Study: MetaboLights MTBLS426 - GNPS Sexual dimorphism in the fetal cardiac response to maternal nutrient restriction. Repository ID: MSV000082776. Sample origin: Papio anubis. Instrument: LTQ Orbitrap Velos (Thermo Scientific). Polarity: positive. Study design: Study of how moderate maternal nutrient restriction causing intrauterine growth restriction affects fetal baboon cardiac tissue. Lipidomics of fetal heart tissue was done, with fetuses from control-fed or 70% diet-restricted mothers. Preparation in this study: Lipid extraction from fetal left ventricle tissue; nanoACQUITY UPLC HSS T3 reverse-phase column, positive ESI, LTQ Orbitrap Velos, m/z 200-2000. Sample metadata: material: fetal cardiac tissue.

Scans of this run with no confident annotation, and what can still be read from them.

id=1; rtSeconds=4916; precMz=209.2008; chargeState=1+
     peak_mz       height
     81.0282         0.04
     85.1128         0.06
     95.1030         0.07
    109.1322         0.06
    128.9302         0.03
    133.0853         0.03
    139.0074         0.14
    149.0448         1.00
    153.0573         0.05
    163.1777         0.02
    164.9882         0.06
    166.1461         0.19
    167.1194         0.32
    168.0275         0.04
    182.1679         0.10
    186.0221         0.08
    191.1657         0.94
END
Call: Ion formula C13H25N2+; adduct and structure open. This scan alone may not settle the call. Much of the strong signal is not assigned to this ion.

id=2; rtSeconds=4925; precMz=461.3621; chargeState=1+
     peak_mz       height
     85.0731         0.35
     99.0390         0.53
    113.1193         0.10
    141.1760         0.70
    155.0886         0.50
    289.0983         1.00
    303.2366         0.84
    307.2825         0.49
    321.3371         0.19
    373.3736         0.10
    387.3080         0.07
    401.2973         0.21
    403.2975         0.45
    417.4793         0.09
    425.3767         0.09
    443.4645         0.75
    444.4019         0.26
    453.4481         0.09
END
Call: Best ion formula, uncertain: C29H49O4+. This scan alone may not settle the call. Much of the strong signal is not assigned to this ion.

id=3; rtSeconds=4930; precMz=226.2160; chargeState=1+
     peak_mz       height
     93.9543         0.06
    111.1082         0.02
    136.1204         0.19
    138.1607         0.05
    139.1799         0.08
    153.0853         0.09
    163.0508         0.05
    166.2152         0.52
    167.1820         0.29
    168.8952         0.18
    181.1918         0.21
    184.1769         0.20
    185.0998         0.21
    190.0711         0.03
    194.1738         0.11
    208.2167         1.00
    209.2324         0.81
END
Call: Best ion formula, uncertain: C14H28NO+. This scan alone may not settle the call. Much of the strong signal is not assigned to this ion.

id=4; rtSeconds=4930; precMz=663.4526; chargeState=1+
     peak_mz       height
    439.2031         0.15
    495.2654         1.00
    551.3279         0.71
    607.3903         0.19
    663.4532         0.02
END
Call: [M+H]+ of C42H63O4P, probably Tris(2,4-di-tert-butylphenyl)phosphate, CC(C)(C)c1ccc(OP(=O)(Oc2ccc(C(C)(C)C)cc2C(C)(C)C)Oc2ccc(C(C)(C)C)cc2C(C)(C)C)c(C(C)(C)C)c1. Class: Organic phosphoric acids and derivatives. Estimated probability 0.80.
Peak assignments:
439.2031 C26H32O4P+
495.2654 C30H40O4P+
551.3279 C34H48O4P+
607.3903 C38H56O4P+ (loss of C4H8)
663.4532 precursor
Possible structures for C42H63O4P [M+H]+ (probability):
Tris(2,4-di-tert-butylphenyl)phosphate, CC(C)(C)c1ccc(OP(=O)(Oc2ccc(C(C)(C)C)cc2C(C)(C)C)Oc2ccc(C(C)(C)C)cc2C(C)(C)C)c(C(C)(C)C)c1, p=0.80
tris(3,5-ditert-butylphenyl) phosphate, CC(C)(C)c1cc(OP(=O)(Oc2cc(C(C)(C)C)cc(C(C)(C)C)c2)Oc2cc(C(C)(C)C)cc(C(C)(C)C)c2)cc(C(C)(C)C)c1, p=0.04
something else, p=0.16

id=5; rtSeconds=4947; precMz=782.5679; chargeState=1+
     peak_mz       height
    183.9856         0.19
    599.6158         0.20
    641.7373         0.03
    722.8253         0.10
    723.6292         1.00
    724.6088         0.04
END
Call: Ion formula C42H82NNaO8P+; adduct and structure open. This scan alone may not settle the call. Much of the strong signal is not assigned to this ion.

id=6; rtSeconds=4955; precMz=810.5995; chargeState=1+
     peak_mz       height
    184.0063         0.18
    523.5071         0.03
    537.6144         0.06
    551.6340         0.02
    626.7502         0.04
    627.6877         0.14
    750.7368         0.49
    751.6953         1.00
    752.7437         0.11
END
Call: Best ion formula, uncertain: C46H85NO8P+. Much of the strong signal is not assigned to this ion.

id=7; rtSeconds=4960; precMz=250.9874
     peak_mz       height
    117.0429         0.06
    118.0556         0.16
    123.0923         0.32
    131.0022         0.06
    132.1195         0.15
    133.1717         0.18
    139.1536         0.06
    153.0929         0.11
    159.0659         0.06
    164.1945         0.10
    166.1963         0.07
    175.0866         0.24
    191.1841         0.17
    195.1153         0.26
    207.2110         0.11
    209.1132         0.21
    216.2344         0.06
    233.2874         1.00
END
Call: Likely inorganic or metal-containing ion. This scan alone may not settle the call. Estimated probability 0.77.

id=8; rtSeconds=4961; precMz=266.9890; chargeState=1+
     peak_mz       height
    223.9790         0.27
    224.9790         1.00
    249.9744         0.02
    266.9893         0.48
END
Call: Likely inorganic or metal-containing ion. Estimated probability 0.80.

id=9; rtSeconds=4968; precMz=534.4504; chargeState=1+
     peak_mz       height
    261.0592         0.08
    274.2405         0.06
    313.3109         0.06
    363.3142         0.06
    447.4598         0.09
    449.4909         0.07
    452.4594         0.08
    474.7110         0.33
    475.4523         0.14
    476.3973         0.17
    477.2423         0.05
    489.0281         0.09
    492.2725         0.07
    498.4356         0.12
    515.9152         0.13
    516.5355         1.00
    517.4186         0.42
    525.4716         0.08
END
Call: Best ion formula, uncertain: C33H60NO4+. Much of the strong signal is not assigned to this ion.

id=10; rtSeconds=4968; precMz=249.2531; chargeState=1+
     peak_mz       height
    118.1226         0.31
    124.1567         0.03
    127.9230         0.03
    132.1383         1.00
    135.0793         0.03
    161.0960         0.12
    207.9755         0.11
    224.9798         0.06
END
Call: Small ions: 132.1383 C7H18NO+, 118.1226 C6H16NO+. No formula scored well. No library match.

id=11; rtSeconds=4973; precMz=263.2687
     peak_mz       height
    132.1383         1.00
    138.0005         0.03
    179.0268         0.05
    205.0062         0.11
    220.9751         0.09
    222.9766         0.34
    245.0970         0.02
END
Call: Best ion formula, uncertain: C14H35N2O2+. Estimated probability 0.81.
Peak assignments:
132.1383 C7H18NO+

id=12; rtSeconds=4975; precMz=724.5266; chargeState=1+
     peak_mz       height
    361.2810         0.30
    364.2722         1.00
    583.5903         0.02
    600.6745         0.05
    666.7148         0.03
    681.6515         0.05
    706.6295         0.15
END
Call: Best ion formula, uncertain: C41H75NO7P+. Class: Glycerophospholipids. Estimated probability 0.83.

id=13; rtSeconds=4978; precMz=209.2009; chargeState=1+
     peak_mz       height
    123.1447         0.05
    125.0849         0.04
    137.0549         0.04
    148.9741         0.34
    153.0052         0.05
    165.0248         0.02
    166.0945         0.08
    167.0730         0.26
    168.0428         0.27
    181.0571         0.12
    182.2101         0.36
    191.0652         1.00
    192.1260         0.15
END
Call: Ion formula C13H25N2+; adduct and structure open. This scan alone may not settle the call. Much of the strong signal is not assigned to this ion.

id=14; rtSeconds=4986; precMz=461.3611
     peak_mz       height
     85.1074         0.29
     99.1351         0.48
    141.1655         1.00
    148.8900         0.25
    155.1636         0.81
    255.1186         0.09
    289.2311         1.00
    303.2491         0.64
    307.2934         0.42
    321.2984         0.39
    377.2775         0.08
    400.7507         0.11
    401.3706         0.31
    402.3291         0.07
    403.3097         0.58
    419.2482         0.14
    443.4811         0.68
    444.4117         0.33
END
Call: Best ion formula, uncertain: C29H49O4+. This scan alone may not settle the call. Much of the strong signal is not assigned to this ion.

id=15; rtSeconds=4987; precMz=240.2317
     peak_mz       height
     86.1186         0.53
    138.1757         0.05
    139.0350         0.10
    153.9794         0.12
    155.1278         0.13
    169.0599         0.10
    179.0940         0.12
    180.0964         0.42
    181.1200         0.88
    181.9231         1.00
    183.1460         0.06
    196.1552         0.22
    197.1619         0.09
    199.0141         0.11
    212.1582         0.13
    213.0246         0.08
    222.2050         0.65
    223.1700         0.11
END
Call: Best ion formula, uncertain: C15H30NO+. Much of the strong signal is not assigned to this ion.

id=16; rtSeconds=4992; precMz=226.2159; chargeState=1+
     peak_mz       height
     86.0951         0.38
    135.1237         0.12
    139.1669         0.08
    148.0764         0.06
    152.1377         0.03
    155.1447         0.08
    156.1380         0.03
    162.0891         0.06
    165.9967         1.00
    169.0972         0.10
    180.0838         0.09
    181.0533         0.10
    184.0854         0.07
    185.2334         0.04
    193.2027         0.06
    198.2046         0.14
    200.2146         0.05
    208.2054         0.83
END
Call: Best ion formula, uncertain: C14H28NO+.

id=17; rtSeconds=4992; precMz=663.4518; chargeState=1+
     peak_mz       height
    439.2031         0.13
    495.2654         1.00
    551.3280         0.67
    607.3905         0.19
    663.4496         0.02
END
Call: [M+H]+ of C42H63O4P, probably Tris(2,4-di-tert-butylphenyl)phosphate, CC(C)(C)c1ccc(OP(=O)(Oc2ccc(C(C)(C)C)cc2C(C)(C)C)Oc2ccc(C(C)(C)C)cc2C(C)(C)C)c(C(C)(C)C)c1. Class: Organic phosphoric acids and derivatives. Estimated probability 0.80.
Peak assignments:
439.2031 C26H32O4P+
495.2654 C30H40O4P+
551.3280 C34H48O4P+
607.3905 C38H56O4P+ (loss of C4H8)
663.4496 precursor
Possible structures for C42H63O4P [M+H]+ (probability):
Tris(2,4-di-tert-butylphenyl)phosphate, CC(C)(C)c1ccc(OP(=O)(Oc2ccc(C(C)(C)C)cc2C(C)(C)C)Oc2ccc(C(C)(C)C)cc2C(C)(C)C)c(C(C)(C)C)c1, p=0.80
tris(3,5-ditert-butylphenyl) phosphate, CC(C)(C)c1cc(OP(=O)(Oc2cc(C(C)(C)C)cc(C(C)(C)C)c2)Oc2cc(C(C)(C)C)cc(C(C)(C)C)c2)cc(C(C)(C)C)c1, p=0.04
something else, p=0.16

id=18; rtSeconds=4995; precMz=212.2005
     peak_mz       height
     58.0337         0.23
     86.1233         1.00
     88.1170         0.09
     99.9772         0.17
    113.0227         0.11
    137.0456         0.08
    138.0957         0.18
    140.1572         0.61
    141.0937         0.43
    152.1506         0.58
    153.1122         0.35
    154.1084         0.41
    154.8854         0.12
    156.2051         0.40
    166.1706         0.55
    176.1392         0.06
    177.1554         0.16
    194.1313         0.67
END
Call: Best ion formula, uncertain: C13H26NO+. Much of the strong signal is not assigned to this ion.

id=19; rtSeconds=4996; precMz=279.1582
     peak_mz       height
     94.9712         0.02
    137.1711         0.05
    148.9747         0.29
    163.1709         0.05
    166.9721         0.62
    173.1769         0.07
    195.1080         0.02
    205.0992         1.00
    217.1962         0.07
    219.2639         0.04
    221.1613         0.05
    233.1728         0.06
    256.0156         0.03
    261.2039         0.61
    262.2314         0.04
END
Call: Ion formula C16H23O4+; adduct and structure open. This scan alone may not settle the call. Much of the strong signal is not assigned to this ion.

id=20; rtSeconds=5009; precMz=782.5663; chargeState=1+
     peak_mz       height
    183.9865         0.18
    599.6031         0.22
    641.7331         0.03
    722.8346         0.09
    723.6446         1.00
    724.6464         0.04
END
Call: Best ion formula, uncertain: C44H81NO8P+. This scan alone may not settle the call. Much of the strong signal is not assigned to this ion.

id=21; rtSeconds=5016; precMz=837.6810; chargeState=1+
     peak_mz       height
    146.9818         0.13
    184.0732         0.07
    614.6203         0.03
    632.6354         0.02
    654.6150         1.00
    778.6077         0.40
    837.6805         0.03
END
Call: Likely the lipid SM 42:1;O2 (C47H95N2O6P, [M+Na]+). Estimated probability 0.83.
Peak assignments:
146.9818 C2H5NaO4P+
778.6077 C44H86NNaO6P+ (loss of C3H9N)
837.6805 precursor

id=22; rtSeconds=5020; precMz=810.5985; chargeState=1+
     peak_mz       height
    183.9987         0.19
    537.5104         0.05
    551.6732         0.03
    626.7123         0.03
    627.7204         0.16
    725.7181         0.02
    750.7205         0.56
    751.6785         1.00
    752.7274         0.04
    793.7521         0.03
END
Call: Best ion formula, uncertain: C46H85NO8P+. Much of the strong signal is not assigned to this ion.

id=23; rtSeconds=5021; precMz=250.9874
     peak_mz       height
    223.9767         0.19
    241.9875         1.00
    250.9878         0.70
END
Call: Likely inorganic or metal-containing ion. Estimated probability 0.80.

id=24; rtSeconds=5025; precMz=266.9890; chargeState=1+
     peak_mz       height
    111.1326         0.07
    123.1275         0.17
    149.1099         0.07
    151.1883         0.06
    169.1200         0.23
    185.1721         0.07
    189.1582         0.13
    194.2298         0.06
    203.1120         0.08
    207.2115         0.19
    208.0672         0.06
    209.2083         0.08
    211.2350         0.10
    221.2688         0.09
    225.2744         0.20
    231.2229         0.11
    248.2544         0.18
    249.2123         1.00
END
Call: Likely inorganic or metal-containing ion. This scan alone may not settle the call. Estimated probability 0.78.

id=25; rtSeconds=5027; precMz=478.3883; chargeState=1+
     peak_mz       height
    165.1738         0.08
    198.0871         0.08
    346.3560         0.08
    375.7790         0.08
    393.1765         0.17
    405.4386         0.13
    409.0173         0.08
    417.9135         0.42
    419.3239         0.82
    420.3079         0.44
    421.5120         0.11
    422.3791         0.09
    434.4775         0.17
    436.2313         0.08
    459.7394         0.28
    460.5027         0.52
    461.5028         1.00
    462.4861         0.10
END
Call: Best ion formula, uncertain: C29H52NO4+. This scan alone may not settle the call. Much of the strong signal is not assigned to this ion.
